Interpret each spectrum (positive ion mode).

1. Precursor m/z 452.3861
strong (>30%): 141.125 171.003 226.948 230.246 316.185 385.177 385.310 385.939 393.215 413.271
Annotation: Ion formula probably C24H55NO4P+. Another ion of the same compound would help confirm this. Eluted at 11.4 min.

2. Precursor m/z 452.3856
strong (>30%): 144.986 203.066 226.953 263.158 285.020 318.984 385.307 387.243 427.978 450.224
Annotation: Ion formula probably C24H55NO4P+. Another ion of the same compound would help confirm this. Eluted at 11.4 min.

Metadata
Organism: Cyanobacteria
Instrument: maXis
Preparation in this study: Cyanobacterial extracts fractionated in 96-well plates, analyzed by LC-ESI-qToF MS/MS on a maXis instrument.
Sample metadata: method: LC-ESI-qToF MS/MS, maXis
Study: Cyanobacteria
